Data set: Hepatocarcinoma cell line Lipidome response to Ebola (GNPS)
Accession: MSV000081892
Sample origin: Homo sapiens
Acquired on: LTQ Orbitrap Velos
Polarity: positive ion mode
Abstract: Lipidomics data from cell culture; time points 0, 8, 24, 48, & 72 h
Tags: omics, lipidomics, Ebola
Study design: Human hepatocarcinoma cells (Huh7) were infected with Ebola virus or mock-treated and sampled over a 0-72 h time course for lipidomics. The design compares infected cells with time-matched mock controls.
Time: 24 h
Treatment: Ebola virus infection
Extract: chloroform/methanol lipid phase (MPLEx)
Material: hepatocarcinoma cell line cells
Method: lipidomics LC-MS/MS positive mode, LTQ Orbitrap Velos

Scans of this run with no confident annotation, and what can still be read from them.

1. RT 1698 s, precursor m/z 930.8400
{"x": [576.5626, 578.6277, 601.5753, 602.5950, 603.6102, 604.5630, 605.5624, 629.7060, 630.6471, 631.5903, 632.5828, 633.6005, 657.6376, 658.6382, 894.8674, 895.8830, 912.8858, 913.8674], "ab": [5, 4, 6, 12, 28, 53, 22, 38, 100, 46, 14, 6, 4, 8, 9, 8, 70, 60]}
Ion formula probably C59H110NO6+. What was isolated is the M+2 isotope of that ion.

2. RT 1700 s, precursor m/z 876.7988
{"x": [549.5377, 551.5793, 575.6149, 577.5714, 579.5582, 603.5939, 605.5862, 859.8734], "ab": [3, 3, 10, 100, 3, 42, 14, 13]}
The ion is C55H106NO6+. This scan alone may not settle the call.

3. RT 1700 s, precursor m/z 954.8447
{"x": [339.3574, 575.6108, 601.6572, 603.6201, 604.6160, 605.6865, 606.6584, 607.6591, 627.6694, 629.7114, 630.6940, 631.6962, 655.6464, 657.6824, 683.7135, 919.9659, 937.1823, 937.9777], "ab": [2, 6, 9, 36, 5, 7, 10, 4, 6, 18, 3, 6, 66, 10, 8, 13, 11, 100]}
Ion formula probably C61H112NO6+. This scan alone may not settle the call.

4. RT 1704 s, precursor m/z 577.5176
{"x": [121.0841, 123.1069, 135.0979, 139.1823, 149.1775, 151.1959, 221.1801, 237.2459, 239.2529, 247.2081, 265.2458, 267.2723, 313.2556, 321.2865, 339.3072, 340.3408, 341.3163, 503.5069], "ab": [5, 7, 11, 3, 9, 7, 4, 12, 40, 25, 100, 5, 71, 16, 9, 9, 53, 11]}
Ion formula probably C37H69O4+. This scan alone may not settle the call.

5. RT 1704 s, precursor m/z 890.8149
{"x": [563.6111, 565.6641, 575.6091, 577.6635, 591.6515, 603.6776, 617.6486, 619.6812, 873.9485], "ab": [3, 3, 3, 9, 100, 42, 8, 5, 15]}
The ion is C56H108NO6+. This scan alone may not settle the call.

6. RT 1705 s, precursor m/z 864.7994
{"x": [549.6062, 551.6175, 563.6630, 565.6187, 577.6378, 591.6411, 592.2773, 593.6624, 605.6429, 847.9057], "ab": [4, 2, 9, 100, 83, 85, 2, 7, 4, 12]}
The ion is C54H106NO6+. This scan alone may not settle the call.

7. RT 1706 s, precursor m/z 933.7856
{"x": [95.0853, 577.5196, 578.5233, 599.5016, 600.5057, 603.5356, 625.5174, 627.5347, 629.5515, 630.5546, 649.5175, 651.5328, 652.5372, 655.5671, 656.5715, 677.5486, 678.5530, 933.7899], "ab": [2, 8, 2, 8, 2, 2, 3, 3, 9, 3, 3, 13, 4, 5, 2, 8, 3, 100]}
C59H106NaO6+; most likely C59H106O6 as [M+Na]+. No structure assigned. Class: Glycerolipids.
Peaks: 933.7899: precursor; 677.5486: C43H74NaO4+; 655.5671: C43H75O4+; 649.5175: C41H70NaO4+; 629.5515: C41H73O4+; 603.5356: C39H71O4+; 577.5196: C37H69O4+; 95.0853: C7H11+

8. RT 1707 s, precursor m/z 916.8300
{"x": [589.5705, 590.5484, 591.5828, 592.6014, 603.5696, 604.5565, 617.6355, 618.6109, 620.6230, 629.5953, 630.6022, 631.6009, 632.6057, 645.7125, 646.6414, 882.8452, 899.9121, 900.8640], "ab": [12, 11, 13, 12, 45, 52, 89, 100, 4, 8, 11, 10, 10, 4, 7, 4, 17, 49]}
Ion formula probably C58H110NO6+.

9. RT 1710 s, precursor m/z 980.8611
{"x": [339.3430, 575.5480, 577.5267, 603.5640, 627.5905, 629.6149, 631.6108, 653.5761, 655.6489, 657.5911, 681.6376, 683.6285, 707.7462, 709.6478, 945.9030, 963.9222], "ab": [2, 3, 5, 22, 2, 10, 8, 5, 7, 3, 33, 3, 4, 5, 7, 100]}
Ion formula probably C63H114NO6+. Some main peaks are unassigned, so the spectrum may be mixed.

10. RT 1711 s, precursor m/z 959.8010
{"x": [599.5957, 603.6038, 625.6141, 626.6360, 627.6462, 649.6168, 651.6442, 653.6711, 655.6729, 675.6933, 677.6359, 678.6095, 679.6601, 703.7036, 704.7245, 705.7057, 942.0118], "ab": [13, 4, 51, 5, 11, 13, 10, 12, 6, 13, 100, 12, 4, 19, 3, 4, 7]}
The ion is C61H108NaO6+. Another ion of the same compound would help confirm this.

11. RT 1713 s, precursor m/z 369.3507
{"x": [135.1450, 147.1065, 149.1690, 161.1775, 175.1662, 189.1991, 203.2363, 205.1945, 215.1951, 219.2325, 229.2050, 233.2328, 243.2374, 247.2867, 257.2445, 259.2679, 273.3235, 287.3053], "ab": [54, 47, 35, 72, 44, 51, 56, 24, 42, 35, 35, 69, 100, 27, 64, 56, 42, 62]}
The ion is C27H45+. This scan alone may not settle the call. Some main peaks are unassigned, so the spectrum may be mixed.

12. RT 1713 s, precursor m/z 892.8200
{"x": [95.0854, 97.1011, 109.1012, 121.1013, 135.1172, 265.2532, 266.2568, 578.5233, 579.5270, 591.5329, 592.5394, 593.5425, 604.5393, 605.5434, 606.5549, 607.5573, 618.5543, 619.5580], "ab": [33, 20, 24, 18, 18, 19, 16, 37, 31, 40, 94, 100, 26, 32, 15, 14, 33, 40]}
Ion formula probably C56H108NO6+. What was isolated is the M+2 isotope of that ion.

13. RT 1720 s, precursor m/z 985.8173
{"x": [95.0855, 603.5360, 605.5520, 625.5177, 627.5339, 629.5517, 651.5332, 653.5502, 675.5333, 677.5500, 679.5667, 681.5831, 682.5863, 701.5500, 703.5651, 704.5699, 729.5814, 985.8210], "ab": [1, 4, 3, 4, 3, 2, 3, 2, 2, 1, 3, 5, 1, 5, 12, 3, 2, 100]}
C63H110NaO6+; most likely C63H110O6 as [M+Na]+. No structure assigned. Class: Glycerolipids.
Peaks: 985.8210: precursor; 729.5814: C47H78NaO4+; 701.5500: C45H74NaO4+; 681.5831: C45H77O4+; 629.5517: C41H73O4+; 605.5520: C39H73O4+; 603.5360: C39H71O4+; 95.0855: C7H11+

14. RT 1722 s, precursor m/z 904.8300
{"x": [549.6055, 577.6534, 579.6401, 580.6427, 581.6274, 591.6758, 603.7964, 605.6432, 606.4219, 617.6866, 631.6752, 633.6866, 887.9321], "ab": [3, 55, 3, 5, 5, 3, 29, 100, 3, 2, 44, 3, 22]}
The ion is C57H110NO6+. This scan alone may not settle the call.

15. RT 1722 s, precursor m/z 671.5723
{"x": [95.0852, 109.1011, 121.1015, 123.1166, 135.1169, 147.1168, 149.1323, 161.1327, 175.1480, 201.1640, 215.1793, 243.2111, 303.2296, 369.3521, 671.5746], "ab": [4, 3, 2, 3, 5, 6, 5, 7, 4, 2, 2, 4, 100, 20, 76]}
Tentatively the lipid CE 18:2 (C45H76O2, [M+Na]+).
Peaks: 671.5746: precursor; 369.3521: C27H45+; 303.2296: C18H32NaO2+; 175.1480: C13H19+; 161.1327: C12H17+; 149.1323: C11H17+; 147.1168: C11H15+; 135.1169: C10H15+; 95.0852: C7H11+

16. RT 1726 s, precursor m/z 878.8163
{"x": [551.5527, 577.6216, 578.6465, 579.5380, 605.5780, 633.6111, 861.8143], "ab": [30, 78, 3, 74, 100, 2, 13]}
The ion is C55H108NO6+. This scan alone may not settle the call.

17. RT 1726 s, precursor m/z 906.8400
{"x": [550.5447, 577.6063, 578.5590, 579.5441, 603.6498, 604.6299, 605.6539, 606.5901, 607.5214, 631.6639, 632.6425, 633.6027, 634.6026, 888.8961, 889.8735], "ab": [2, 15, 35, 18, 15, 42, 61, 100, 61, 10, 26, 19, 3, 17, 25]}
Ion formula probably C57H110NO6+. What was isolated is the M+2 isotope of that ion.

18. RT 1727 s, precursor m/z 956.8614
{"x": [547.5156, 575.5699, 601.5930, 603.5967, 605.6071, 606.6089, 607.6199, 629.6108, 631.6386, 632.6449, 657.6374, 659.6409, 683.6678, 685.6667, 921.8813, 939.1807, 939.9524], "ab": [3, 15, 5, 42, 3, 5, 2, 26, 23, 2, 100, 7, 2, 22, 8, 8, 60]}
Ion formula probably C61H114NO6+.
Peaks: 657.6374: C41H85O5+; 631.6386: C43H83O2+; 601.5930: C41H77O2+

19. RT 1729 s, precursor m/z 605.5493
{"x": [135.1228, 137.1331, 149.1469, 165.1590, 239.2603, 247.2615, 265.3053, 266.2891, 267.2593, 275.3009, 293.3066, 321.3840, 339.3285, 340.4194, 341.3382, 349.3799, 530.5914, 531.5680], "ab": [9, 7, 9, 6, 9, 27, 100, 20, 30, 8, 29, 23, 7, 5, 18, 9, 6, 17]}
Ion formula probably C39H73O4+. This scan alone may not settle the call.

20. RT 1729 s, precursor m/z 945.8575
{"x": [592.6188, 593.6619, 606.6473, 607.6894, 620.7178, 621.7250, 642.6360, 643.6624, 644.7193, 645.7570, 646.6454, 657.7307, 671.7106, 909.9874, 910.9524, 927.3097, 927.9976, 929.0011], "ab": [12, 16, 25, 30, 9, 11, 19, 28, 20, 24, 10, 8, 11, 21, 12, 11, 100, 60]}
Ion formula probably C59H113N2O6+. Another ion of the same compound would help confirm this.

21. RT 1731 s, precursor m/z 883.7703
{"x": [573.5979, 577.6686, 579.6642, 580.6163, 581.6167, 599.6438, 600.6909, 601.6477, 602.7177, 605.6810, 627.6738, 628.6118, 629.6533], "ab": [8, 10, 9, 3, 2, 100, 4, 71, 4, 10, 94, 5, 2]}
The ion is C55H104NaO6+. This scan alone may not settle the call.

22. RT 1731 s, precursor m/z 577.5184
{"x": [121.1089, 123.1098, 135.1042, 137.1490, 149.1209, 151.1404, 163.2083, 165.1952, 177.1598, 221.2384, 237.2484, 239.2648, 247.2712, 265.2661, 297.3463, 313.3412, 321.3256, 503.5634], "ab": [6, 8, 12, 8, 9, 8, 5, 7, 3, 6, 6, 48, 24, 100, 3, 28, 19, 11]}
The ion is C37H69O4+. This scan alone may not settle the call.

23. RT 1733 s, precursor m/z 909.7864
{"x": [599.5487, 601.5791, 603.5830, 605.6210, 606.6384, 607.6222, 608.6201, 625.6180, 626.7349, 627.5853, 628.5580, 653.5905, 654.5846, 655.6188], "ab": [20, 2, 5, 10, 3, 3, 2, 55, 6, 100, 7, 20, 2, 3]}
The ion is C57H106NaO6+. This scan alone may not settle the call.

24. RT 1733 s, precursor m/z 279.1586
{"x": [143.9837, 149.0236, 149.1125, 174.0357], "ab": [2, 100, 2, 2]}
C16H23O4+; most likely C16H22O4 as [M+H]+. No structure assigned. Class: Benzene and substituted derivatives.
Peaks: 149.0236: C8H5O3+
Candidates for C16H22O4 [M+H]+, with the chance of each: Dibutyl phthalate, CCCCOC(=O)c1ccccc1C(=O)OCCCC: 0.27; Octyl hydrogen phthalate, CCCCCCCCOC(=O)c1ccccc1C(=O)O: 0.06; Diisobutyl phthalate, CC(C)COC(=O)c1ccccc1C(=O)OCC(C)C: 0.06; something else: 0.61

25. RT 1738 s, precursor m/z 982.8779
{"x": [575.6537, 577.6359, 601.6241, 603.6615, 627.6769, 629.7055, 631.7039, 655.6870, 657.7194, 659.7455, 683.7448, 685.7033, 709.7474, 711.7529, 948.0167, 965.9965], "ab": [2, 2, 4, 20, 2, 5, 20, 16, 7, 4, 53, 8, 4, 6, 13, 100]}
Ion formula probably C63H116NO6+. This scan alone may not settle the call. Some main peaks are unassigned, so the spectrum may be mixed.
